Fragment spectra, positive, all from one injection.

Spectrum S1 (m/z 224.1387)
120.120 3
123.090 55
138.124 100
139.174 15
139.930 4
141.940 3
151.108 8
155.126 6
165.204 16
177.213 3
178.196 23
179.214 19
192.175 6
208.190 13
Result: Ion formula C11H18N3O2+; adduct and structure open. This scan alone may not settle the call. Much of the strong signal is not assigned to this ion. It comes off at 642 s.

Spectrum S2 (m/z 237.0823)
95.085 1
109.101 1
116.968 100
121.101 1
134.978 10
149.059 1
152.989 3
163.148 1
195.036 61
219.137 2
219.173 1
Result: Reads as calcium adduct ion (CaC8H21O3S+). Confidence 0.93. It comes off at 695 s.

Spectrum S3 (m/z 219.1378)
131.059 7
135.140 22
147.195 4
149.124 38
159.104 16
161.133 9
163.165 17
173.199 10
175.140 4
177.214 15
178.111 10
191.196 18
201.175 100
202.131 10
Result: Ion formula C14H19O2+; adduct and structure open. This scan alone may not settle the call. Much of the strong signal is not assigned to this ion. It comes off at 608 s.

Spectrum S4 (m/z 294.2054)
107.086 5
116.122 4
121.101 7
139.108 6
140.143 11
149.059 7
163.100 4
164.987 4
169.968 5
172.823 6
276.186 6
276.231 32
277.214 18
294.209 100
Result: Low-mass fragments fit 140.143 C9H18N+, 121.101 C9H13+. It comes off at 677 s.

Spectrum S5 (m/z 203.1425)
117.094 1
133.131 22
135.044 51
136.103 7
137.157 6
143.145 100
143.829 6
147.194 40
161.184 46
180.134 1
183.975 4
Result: Ion formula C14H19O+; adduct and structure open. This scan alone may not settle the call. Much of the strong signal is not assigned to this ion. It comes off at 629 s.

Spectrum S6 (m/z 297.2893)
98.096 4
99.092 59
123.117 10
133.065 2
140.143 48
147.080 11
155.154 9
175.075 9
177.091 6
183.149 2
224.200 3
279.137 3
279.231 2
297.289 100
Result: C18H37N2O+; most likely C18H36N2O as [M+H]+. No structure assigned. Confidence 0.86. It comes off at 612 s.
Candidates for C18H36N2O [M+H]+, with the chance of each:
- N-(2,2,6,6-tetramethylpiperidin-4-yl)nonanamide, CCCCCCCCC(=O)NC1CC(C)(C)NC(C)(C)C1 (0.16)
- CC1(C)CC(OC2CC(C)(C)NC(C)(C)C2)CC(C)(C)N1 (0.14)
- CC1(C)CCCC(C)(C)N1N1C(C)(C)CC(O)CC1(C)C (0.10)
- other (0.60)
Peaks:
- m/z 98.096 C6H12N+
- m/z 99.092 C5H11N2+
- m/z 123.117 C9H15+
- m/z 140.143 C9H18N+
- m/z 155.154 C9H19N2+
- m/z 224.200 C14H26NO+
- m/z 297.289 C18H37N2O+ (precursor)

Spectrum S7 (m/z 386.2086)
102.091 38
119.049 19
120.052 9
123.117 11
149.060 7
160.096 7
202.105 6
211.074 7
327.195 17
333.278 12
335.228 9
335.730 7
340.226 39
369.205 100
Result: Low-mass fragments fit 123.117 C9H15+. It comes off at 691 s.

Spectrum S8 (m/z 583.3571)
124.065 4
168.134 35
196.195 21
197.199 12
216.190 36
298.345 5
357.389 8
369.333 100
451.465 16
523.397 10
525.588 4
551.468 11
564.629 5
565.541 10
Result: Ion formula probably C28H56O10P+. Much of the strong signal is not assigned to this ion. It comes off at 634 s.

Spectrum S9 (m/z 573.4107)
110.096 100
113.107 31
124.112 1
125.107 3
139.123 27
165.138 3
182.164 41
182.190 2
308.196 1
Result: Low-mass fragments fit 139.123 C8H15N2+, 113.107 C6H13N2+, 110.096 C7H12N+. It comes off at 674 s.

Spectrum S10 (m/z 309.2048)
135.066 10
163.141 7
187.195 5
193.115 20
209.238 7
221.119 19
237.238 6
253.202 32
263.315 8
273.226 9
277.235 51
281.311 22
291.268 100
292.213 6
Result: Ion formula probably C18H29O4+. This scan alone may not settle the call. Much of the strong signal is not assigned to this ion. It comes off at 594 s.

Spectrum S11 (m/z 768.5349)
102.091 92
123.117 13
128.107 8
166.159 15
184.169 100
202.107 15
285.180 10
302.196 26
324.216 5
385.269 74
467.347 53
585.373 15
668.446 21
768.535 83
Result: Low-mass fragments fit 166.159 C11H20N+, 123.117 C9H15+. It comes off at 678 s.

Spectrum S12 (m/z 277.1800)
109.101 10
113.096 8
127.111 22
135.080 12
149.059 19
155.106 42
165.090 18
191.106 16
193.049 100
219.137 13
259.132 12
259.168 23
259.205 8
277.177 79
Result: Low-mass fragments fit 109.101 C8H13+. It comes off at 614 s.

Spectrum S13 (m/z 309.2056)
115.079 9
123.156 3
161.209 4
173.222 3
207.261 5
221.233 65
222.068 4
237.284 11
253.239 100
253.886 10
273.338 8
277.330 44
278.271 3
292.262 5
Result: Ion formula C18H29O4+; adduct and structure open. This scan alone may not settle the call. Much of the strong signal is not assigned to this ion. It comes off at 706 s.

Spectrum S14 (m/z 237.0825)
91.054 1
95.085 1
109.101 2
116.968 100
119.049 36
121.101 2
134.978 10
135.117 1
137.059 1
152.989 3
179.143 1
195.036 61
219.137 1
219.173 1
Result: Reads as calcium adduct ion (CaC8H21O3S+). Confidence 0.93. It comes off at 614 s.

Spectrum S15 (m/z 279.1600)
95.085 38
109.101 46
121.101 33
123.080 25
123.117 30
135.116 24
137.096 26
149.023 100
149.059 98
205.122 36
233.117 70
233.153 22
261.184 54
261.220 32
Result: Ion formula probably C16H23O4+. This scan alone may not settle the call. Confidence 0.57. It comes off at 589 s.
Peaks:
- m/z 95.085 C7H11+
- m/z 109.101 C8H13+
- m/z 121.101 C9H13+
- m/z 123.080 C8H11O+
- m/z 123.117 C9H15+
- m/z 135.116 C10H15+
- m/z 137.096 C9H13O+
- m/z 149.023 C8H5O3+
- m/z 149.059 C9H9O2+
- m/z 205.122 C13H17O2+
- m/z 233.117 C14H17O3+
- m/z 233.153 C15H21O2+

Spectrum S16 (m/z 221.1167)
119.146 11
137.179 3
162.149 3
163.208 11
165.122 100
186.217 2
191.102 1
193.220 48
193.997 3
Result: Ion formula C13H17O3+; adduct and structure open. This scan alone may not settle the call. Much of the strong signal is not assigned to this ion. It comes off at 650 s.

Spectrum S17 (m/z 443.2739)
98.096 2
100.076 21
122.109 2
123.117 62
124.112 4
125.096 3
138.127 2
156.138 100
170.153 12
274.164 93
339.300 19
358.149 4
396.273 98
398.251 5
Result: Low-mass fragments fit 123.117 C9H15+. Candidate ion formulas, none certain: C22H39N2O7+ 0.26. It comes off at 696 s.

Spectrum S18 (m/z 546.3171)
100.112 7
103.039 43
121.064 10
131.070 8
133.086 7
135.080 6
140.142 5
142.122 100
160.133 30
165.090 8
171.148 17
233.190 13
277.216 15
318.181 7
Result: Low-mass fragments fit 140.142 C9H18N+, 103.039 C4H7O3+, 100.112 C6H14N+. Candidate ion formulas, none certain: C27H49NO8P+ 0.49. It comes off at 602 s.

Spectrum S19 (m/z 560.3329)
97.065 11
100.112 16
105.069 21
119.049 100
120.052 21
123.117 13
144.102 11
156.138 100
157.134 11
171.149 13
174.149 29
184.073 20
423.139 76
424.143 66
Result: Low-mass fragments fit 171.149 C9H19N2O+, 157.134 C8H17N2O+, 123.117 C9H15+, 105.069 C8H9+, 100.112 C6H14N+. It comes off at 600 s.

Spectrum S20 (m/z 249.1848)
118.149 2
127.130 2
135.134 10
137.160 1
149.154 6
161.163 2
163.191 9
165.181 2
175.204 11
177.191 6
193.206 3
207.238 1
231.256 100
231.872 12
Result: Ion formula C16H25O2+; adduct and structure open. This scan alone may not settle the call. Much of the strong signal is not assigned to this ion. It comes off at 605 s.

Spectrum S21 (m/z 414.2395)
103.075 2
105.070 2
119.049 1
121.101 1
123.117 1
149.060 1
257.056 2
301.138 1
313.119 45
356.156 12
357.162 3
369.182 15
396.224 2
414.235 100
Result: Neutral losses: C2H7N to 369.182. Low-mass fragments fit 103.075 C5H11O2+. It comes off at 699 s.

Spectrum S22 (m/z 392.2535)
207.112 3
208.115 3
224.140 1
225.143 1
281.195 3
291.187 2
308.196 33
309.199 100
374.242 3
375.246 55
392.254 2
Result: Ion formula C21H34N3O4+; adduct and structure open. This scan alone may not settle the call. Much of the strong signal is not assigned to this ion. It comes off at 658 s.

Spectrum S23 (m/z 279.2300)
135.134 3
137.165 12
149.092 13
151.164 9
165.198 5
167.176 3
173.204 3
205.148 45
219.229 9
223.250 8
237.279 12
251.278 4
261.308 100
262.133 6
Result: Ion formula C18H31O2+; adduct and structure open. This scan alone may not settle the call. Much of the strong signal is not assigned to this ion. It comes off at 658 s.

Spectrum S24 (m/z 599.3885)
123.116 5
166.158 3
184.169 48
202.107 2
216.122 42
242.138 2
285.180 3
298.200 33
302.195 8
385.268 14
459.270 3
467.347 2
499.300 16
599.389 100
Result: Low-mass fragments fit 166.158 C11H20N+, 123.116 C9H15+. Candidate ion formulas, none certain: C31H55N2O9+ 0.09. It comes off at 611 s.

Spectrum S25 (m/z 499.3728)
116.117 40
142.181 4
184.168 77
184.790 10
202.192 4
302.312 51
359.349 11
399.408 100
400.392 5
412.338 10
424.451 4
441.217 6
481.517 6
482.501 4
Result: Ion formula probably C27H51N2O6+. It comes off at 586 s.

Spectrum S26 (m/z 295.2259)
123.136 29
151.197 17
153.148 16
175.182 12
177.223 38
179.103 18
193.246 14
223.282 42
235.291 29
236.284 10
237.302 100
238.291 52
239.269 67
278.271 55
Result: Ion formula C18H31O3+; adduct and structure open. This scan alone may not settle the call. Much of the strong signal is not assigned to this ion. It comes off at 604 s.

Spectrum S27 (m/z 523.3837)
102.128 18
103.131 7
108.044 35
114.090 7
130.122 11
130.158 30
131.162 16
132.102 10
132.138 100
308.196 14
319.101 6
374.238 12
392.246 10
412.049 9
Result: Low-mass fragments fit 132.138 C7H18NO+, 130.158 C8H20N+, 102.128 C6H16N+. It comes off at 666 s.

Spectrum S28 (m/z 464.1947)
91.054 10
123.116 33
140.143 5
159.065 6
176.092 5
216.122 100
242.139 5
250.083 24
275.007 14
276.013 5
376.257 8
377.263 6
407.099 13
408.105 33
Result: Low-mass fragments fit 123.116 C9H15+, 91.054 C7H7+. It comes off at 600 s.

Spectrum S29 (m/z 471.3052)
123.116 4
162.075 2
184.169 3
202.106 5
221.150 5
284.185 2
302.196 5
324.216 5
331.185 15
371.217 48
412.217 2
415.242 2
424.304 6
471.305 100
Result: Ion formula probably C24H43N2O7+. This scan alone may not settle the call. Confidence 0.71. It comes off at 586 s.
Peaks:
- m/z 123.116 C9H15+
- m/z 162.075 C6H12NO4+
- m/z 184.169 C11H22NO+
- m/z 202.106 C9H16NO4+
- m/z 221.150 C9H21N2O4+
- m/z 284.185 C15H26NO4+
- m/z 302.196 C15H28NO5+
- m/z 324.216 C18H30NO4+
- m/z 331.185 C15H27N2O6+
- m/z 371.217 C18H31N2O6+
- m/z 471.305 C24H43N2O7+ (precursor)

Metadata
Species: Homo sapiens
Acquired on: LTQ Orbitrap Velos
Study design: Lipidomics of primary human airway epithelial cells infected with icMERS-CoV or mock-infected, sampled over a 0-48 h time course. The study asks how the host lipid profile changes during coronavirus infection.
Run details: time: 36 h; treatment: icMERS-CoV infection; material: primary human airway epithelial cells; method: lipidomics LC-MS/MS positive mode, HSS T3 column, LTQ Orbitrap Velos
Data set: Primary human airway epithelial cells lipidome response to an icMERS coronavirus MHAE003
